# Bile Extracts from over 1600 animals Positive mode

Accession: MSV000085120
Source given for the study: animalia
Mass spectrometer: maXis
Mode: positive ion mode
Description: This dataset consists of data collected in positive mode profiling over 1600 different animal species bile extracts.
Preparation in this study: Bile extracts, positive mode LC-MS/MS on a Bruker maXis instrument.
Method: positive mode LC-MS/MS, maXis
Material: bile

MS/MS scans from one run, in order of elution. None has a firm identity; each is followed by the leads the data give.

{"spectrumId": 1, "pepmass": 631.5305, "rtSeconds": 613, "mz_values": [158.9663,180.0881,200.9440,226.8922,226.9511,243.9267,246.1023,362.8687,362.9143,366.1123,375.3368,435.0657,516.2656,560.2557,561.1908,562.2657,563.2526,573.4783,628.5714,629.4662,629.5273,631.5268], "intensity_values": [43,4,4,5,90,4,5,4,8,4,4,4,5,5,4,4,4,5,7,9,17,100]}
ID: Likely inorganic or metal-containing ion. This scan alone may not settle the call.

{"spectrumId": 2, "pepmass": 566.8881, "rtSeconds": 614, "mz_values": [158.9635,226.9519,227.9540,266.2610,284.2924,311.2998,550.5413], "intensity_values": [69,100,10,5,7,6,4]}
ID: Likely inorganic or metal-containing ion.

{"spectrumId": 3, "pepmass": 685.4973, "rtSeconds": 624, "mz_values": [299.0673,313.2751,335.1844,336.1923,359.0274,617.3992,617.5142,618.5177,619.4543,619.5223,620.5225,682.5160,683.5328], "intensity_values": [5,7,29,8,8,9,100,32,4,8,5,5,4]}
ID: Likely siloxane background ion. This scan alone may not settle the call.

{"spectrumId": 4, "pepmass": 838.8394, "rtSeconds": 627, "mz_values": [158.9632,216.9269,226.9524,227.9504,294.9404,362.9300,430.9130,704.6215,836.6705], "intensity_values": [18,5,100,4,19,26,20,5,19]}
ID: Reads as salt cluster ion (C12H8O20F6Na11+).

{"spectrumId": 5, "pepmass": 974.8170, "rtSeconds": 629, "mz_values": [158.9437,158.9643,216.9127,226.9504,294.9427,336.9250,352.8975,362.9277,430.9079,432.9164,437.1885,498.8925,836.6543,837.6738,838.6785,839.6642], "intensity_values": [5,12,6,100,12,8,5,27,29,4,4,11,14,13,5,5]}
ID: Tentative composition C63H108NO6+. Some main peaks are unassigned, so the spectrum may be mixed.

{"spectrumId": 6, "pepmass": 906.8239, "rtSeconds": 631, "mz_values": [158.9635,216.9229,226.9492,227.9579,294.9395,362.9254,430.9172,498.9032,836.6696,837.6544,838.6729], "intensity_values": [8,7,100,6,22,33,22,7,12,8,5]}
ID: Reads as salt cluster ion (C13H13O26Na14+).

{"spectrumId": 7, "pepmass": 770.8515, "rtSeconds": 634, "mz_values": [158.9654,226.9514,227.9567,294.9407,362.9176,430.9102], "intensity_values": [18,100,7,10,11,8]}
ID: Reads as salt cluster ion (C11H7O18F6Na10+).

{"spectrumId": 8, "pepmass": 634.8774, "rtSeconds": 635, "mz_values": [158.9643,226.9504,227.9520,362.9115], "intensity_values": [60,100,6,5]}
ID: Likely inorganic or metal-containing ion.

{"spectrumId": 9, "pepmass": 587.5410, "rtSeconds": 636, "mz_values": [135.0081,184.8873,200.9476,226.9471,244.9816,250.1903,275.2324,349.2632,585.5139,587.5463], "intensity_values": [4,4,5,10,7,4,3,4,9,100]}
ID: Likely inorganic or metal-containing ion. This scan alone may not settle the call.

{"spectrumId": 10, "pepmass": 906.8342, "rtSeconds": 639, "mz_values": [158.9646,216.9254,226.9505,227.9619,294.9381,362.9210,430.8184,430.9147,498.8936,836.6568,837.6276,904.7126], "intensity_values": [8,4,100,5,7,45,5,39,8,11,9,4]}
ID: Reads as salt cluster ion (C13H9O22F6Na12+). This scan alone may not settle the call.

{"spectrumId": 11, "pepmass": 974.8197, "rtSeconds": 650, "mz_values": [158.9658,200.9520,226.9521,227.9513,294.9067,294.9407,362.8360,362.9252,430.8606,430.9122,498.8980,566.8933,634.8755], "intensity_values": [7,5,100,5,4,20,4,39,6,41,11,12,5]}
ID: Tentative composition C63H108NO6+. This scan alone may not settle the call. Some main peaks are unassigned, so the spectrum may be mixed.

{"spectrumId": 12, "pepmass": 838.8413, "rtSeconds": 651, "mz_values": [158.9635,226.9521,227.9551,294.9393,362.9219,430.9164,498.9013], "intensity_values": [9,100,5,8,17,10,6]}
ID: Reads as salt cluster ion (C12H8O20F6Na11+).

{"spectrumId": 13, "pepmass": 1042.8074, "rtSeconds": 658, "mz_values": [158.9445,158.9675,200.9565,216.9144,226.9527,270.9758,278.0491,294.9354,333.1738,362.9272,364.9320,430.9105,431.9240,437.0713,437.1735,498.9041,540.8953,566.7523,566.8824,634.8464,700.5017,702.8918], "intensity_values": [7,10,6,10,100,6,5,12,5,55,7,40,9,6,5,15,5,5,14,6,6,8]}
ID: Reads as salt cluster ion (C15H13O28F3Na15+).

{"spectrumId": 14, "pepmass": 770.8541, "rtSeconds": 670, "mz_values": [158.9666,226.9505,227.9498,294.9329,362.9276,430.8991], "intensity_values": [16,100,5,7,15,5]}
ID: Reads as salt cluster ion (C11H7O18F6Na10+). This scan alone may not settle the call.

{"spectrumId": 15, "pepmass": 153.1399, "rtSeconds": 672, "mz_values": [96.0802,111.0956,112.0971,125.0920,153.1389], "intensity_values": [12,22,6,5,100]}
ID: Ion formula C9H17N2+; adduct and structure open.

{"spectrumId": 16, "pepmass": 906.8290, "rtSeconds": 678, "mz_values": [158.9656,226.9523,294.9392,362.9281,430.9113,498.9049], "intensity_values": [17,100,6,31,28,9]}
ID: Reads as salt cluster ion (C13H13O26Na14+).

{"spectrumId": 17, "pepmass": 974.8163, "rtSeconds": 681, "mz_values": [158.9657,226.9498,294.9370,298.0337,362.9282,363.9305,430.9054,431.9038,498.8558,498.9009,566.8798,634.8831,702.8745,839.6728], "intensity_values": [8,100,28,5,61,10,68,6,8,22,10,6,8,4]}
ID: Tentative composition C63H108NO6+. This scan alone may not settle the call. Some main peaks are unassigned, so the spectrum may be mixed.

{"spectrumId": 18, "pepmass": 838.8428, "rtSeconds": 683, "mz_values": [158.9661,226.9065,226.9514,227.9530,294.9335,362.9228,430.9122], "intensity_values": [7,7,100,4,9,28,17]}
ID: Reads as salt cluster ion (C12H8O20F6Na11+).

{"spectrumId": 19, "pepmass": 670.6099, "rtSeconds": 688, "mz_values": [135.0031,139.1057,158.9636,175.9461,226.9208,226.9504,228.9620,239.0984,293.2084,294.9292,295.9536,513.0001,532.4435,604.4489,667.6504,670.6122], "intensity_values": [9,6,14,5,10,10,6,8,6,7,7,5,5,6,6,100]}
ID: Tentative composition C44H80NO3+. This scan alone may not settle the call.

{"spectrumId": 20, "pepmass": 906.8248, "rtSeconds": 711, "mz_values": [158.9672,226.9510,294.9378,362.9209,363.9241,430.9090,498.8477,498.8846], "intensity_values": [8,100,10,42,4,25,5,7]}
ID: Reads as salt cluster ion (C13H13O26Na14+).

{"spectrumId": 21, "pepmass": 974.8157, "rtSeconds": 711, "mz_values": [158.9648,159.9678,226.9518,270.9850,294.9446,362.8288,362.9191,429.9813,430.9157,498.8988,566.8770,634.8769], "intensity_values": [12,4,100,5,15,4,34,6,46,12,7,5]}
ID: Tentative composition C63H108NO6+. This scan alone may not settle the call. Some main peaks are unassigned, so the spectrum may be mixed.

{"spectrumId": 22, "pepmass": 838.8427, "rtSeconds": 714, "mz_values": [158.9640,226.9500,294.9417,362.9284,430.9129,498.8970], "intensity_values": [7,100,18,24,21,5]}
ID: Reads as salt cluster ion (C12H8O20F6Na11+).
